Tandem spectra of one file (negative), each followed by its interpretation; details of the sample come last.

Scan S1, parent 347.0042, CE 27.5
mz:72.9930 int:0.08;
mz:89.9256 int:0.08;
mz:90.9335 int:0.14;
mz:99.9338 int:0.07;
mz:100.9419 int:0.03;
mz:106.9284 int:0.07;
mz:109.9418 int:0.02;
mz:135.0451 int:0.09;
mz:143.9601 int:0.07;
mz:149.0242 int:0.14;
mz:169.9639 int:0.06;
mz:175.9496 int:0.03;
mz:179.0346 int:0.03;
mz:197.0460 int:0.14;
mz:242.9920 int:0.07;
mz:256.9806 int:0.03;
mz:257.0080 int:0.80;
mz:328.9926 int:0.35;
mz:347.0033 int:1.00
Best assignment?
Likely inorganic or metal-containing ion.

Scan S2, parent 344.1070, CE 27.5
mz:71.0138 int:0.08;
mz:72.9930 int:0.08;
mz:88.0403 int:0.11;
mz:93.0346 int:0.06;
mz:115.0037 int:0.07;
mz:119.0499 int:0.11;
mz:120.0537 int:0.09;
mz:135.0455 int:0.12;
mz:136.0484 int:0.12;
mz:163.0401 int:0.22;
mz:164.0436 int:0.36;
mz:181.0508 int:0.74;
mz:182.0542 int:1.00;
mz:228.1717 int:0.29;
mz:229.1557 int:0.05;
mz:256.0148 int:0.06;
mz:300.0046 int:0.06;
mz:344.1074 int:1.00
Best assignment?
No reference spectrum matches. No formula scored well. Losses from the precursor: C6H10O5 to 182.0542, C6H12O6 to 164.0436. Fragments with one fitting formula: 115.0037 C4H3O4-, 93.0346 C6H5O-, 88.0403 C3H6NO2-, 72.9930 C2HO3-, 71.0138 C3H3O2-.

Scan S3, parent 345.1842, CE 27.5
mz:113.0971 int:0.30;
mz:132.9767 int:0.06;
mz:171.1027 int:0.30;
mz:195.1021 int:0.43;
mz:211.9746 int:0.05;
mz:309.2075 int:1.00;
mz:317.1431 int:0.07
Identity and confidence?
Ion formula probably C18H30ClO4-.
Peak assignments: 309.2075: C18H29O4-; 195.1021: C11H15O3-; 171.1027: C9H15O3-; 113.0971: C7H13O-

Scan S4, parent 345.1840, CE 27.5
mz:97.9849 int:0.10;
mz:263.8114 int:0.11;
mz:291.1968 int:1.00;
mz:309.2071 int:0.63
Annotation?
C18H30ClO4-; most likely C18H30O4 as [M+Cl]-. No structure assigned.
Peak assignments: 309.2071: C18H29O4-; 291.1968: C18H27O3-

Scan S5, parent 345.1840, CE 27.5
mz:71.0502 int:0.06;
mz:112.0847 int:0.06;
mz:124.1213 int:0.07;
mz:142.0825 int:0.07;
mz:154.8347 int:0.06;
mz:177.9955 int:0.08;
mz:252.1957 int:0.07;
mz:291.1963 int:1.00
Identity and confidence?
Ion formula probably C18H30ClO4-.
Peak assignments: 291.1963: C18H27O3-; 71.0502: C4H7O-

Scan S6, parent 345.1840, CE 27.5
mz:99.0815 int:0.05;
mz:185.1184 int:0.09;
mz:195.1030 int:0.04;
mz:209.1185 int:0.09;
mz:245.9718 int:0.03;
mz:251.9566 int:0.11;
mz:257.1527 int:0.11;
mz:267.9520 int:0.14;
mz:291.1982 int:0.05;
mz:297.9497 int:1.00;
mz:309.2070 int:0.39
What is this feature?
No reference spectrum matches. No formula scored well. Losses from the precursor: HCl to 309.2070. Fragments with one fitting formula: 99.0815 C6H11O-.

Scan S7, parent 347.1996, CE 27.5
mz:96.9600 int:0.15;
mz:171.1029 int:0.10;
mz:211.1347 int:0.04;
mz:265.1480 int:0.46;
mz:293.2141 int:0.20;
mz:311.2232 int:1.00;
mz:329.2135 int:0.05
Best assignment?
C18H32ClO4-; most likely C18H32O4 as [M+Cl]-. No structure assigned.
Peak assignments: 311.2232: C18H31O4-; 171.1029: C9H15O3-

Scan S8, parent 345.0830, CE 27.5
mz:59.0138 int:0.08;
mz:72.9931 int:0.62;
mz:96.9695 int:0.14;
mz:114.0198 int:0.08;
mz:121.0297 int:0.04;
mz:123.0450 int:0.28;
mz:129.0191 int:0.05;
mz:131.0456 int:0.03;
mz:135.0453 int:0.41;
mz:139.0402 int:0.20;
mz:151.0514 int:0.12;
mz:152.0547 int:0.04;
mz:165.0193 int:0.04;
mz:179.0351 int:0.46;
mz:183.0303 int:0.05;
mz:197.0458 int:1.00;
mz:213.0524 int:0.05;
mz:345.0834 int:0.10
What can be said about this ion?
C14H17O10-; most likely C14H18O10 as [M-H]-. No structure assigned.
Peak assignments: 345.0834: C14H17O10- (precursor); 197.0458: C9H9O5-; 183.0303: C8H7O5-; 179.0351: C9H7O4-; 139.0402: C7H7O3-; 135.0453: C8H7O2-; 129.0191: C5H5O4-; 123.0450: C7H7O2-; 72.9931: C2HO3-; 59.0138: C2H3O2-

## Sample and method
Study organism: Coptis chinensis
Instrument: Q Exactive
Project: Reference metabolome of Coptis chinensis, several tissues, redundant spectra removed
